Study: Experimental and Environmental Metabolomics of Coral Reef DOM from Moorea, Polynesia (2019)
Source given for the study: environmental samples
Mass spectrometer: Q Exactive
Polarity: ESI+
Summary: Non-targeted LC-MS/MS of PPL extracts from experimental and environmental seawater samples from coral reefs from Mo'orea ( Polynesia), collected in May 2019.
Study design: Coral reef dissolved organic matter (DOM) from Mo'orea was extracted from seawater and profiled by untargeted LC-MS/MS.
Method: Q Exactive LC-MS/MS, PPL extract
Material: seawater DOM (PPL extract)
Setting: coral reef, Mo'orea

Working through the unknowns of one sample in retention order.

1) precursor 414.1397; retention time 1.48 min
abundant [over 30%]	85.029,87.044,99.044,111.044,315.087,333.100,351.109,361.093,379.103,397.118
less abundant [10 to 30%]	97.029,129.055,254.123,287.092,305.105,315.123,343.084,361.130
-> Tentative composition C18H24NO10+. Another ion of the same compound would help confirm this.
Fragment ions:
- 379.103 = C18H19O9+ loss of H2O + NH3
- 361.093 = C18H17O8+ loss of 2 H2O + NH3
- 351.109 = C17H19O8+ loss of CH5NO2
- 315.087 = C17H15O6+ loss of CH9NO4
- 287.092 = C16H15O5+ loss of C2H9NO5
- 129.055 = C6H9O3+
- 111.044 = C6H7O2+
- 99.044 = C5H7O2+
- 97.029 = C5H5O2+
- 87.044 = C4H7O2+
- 85.029 = C4H5O2+

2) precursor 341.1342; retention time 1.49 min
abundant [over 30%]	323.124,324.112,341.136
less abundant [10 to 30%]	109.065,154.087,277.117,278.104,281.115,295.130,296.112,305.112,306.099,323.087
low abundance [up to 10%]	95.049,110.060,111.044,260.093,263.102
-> Likely formula C15H20N2O7 ([M+H]+, ion C15H21N2O7+).
Fragment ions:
- 341.136 = C15H21N2O7+ (precursor)
- 323.124 = C15H19N2O6+ loss of H2O
- 295.130 = C14H19N2O5+ loss of CH2O2
- 278.104 = C14H16NO5+ loss of CH5NO2
- 263.102 = C13H15N2O4+ loss of C2H6O3
- 260.093 = C14H14NO4+ loss of CH7NO3
- 154.087 = C8H12NO2+ loss of C7H9NO5
- 111.044 = C6H7O2+
- 110.060 = C6H8NO+
- 109.065 = C7H9O+
- 95.049 = C6H7O+

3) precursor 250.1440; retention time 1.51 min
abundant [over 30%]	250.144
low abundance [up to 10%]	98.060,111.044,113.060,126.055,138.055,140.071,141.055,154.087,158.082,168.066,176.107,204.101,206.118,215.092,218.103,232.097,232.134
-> The ion is C14H20NO3+.
Fragment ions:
- 250.144 = C14H20NO3+ (precursor)
- 232.134 = C14H18NO2+ loss of H2O
- 206.118 = C12H16NO2+ loss of C2H4O
- 204.101 = C12H14NO2+ loss of C2H6O
- 176.107 = C11H14NO+ loss of C3H6O2
- 168.066 = C8H10NO3+ loss of C6H10
- 158.082 = C7H12NO3+ loss of C7H8
- 154.087 = C8H12NO2+ loss of C6H8O
- 141.055 = C7H9O3+ loss of C7H11N
- 140.071 = C7H10NO2+ loss of C7H10O
- 138.055 = C7H8NO2+ loss of C7H12O
- 126.055 = C6H8NO2+ loss of C8H12O
- 113.060 = C6H9O2+ loss of C8H11NO
- 111.044 = C6H7O2+ loss of C8H13NO
- 98.060 = C5H8NO+ loss of C9H12O2

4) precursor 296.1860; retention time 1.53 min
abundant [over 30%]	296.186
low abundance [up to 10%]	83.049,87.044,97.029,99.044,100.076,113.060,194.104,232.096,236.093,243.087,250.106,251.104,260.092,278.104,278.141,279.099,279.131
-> The ion is C16H26NO4+. A better scan would help confirm this.

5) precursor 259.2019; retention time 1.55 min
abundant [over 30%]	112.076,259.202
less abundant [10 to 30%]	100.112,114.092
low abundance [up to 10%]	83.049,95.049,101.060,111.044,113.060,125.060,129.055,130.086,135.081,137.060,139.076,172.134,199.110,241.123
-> Likely formula C13H26N2O3 ([M+H]+, ion C13H27N2O3+). Likely class: Fatty Acyls. A better scan would help confirm this.
Structure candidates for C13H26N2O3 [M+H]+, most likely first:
- methyl 6-(6-aminohexylamino)-6-oxohexanoate, COC(=O)CCCCC(=O)NCCCCCCN (41%)
- 7-(6-aminohexylamino)-7-oxoheptanoic acid, NCCCCCCNC(=O)CCCCCC(=O)O (16%)
- none of these (43%)
Fragment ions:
- 259.202 = C13H27N2O3+ (precursor)
- 172.134 = C9H18NO2+ loss of C4H9NO
- 139.076 = C8H11O2+ loss of C5H16N2O
- 137.060 = C8H9O2+ loss of C5H18N2O
- 135.081 = C9H11O+ loss of C4H16N2O2
- 130.086 = C6H12NO2+ loss of C7H15NO
- 129.055 = C6H9O3+ loss of C7H18N2
- 125.060 = C7H9O2+ loss of C6H18N2O
- 114.092 = C6H12NO+ loss of C7H15NO2
- 113.060 = C6H9O2+ loss of C7H18N2O
- 112.076 = C6H10NO+ loss of C7H17NO2
- 111.044 = C6H7O2+ loss of C7H20N2O
- 101.060 = C5H9O2+ loss of C8H18N2O
- 100.112 = C6H14N+ loss of C7H13NO3
- 95.049 = C6H7O+ loss of C7H20N2O2
- 83.049 = C5H7O+ loss of C8H20N2O2

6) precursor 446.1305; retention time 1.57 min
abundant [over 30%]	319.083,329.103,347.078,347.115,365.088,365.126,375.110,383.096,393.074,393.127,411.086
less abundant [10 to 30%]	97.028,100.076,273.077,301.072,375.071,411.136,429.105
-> Tentative composition C18H24NO12+.

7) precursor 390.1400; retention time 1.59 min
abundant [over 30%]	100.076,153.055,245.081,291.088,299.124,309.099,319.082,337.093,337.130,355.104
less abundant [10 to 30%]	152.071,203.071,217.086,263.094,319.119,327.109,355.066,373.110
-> The ion is C16H24NO10+.
Fragment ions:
- 337.093 = C16H17O8+ loss of 2 H2O + NH3
- 327.109 = C15H19O8+ loss of CH5NO2
- 319.082 = C16H15O7+ loss of H9NO3
- 291.088 = C15H15O6+ loss of CH9NO4
- 245.081 = C14H13O4+ loss of C2H11NO6
- 217.086 = C13H13O3+ loss of C3H11NO7
- 203.071 = C12H11O3+ loss of C4H13NO7
- 153.055 = C8H9O3+
- 152.071 = C8H10NO2+

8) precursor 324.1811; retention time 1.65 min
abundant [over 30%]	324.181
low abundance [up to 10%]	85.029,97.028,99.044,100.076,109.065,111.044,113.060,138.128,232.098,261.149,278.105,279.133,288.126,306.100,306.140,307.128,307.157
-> Tentative composition C17H26NO5+. A better scan would help confirm this.
Fragment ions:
- 324.181 = C17H26NO5+ (precursor)
- 261.149 = C16H21O3+ loss of CH5NO2
- 138.128 = C9H16N+ loss of C8H10O5
- 113.060 = C6H9O2+
- 111.044 = C6H7O2+
- 109.065 = C7H9O+
- 100.076 = C5H10NO+
- 99.044 = C5H7O2+
- 97.028 = C5H5O2+
- 85.029 = C4H5O2+

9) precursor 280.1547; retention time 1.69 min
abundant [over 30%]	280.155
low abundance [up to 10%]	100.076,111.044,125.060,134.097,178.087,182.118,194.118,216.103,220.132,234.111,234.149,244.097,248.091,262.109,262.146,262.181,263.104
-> Tentative composition C15H22NO4+.
Fragment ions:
- 280.155 = C15H22NO4+ (precursor)
- 234.149 = C14H20NO2+ loss of CH2O2
- 216.103 = C13H14NO2+ loss of C2H8O2
- 194.118 = C11H16NO2+ loss of C4H6O2
- 182.118 = C10H16NO2+ loss of C5H6O2
- 178.087 = C10H12NO2+ loss of C5H10O2
- 134.097 = C9H12N+ loss of C6H10O4
- 125.060 = C7H9O2+ loss of C8H13NO2
- 111.044 = C6H7O2+ loss of C9H15NO2
- 100.076 = C5H10NO+ loss of C10H12O3

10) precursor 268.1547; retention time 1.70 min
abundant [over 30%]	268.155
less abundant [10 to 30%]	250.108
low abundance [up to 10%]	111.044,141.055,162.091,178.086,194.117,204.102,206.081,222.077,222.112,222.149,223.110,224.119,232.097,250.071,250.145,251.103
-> The ion is C14H22NO4+.

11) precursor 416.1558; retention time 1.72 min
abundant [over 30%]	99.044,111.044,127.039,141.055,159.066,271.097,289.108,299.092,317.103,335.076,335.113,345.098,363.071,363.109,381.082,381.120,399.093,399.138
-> Likely formula C18H22O10 ([M+NH4]+, ion C18H26NO10+).
Fragment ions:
- 363.109 = C18H19O8+ loss of 2 H2O + NH3
- 345.098 = C18H17O7+ loss of H9NO3
- 335.113 = C17H19O7+ loss of CH7NO3
- 335.076 = C16H15O8+ loss of C2H11NO2
- 317.103 = C17H17O6+ loss of CH9NO4
- 299.092 = C17H15O5+ loss of CH11NO5
- 289.108 = C16H17O5+ loss of C2H9NO5
- 271.097 = C16H15O4+ loss of C2H11NO6
- 159.066 = C7H11O4+
- 141.055 = C7H9O3+
- 127.039 = C6H7O3+
- 111.044 = C6H7O2+
- 99.044 = C5H7O2+

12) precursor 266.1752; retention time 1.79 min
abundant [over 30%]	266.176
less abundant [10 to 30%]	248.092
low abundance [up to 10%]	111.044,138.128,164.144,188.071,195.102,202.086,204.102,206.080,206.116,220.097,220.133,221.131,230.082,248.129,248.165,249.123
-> Tentative composition C15H24NO3+.

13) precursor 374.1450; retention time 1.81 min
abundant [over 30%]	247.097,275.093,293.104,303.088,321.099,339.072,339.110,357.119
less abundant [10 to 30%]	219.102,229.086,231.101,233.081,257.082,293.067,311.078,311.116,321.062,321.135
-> Likely formula C16H20O9 ([M+NH4]+, ion C16H24NO9+).

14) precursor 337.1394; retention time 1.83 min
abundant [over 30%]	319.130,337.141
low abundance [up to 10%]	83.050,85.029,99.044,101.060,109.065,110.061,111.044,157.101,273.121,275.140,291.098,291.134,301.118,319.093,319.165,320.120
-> The ion is C16H21N2O6+. A better scan would help confirm this.
Fragment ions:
- 337.141 = C16H21N2O6+ (precursor)
- 319.130 = C16H19N2O5+ loss of H2O
- 301.118 = C16H17N2O4+ loss of 2 H2O
- 291.134 = C15H19N2O4+ loss of CH2O2
- 291.098 = C14H15N2O5+ loss of C2H6O
- 275.140 = C15H19N2O3+ loss of CH2O3
- 273.121 = C12H19NO6+•
- 157.101 = C12H13+ loss of C4H8N2O6
- 111.044 = C6H7O2+
- 110.061 = C6H8NO+
- 109.065 = C7H9O+
- 101.060 = C5H9O2+
- 99.044 = C5H7O2+
- 85.029 = C4H5O2+
- 83.050 = C5H7O+

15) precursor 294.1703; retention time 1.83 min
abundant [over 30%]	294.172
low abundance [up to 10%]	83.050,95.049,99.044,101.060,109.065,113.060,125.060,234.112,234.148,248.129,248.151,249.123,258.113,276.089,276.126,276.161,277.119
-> Tentative composition C16H24NO4+.
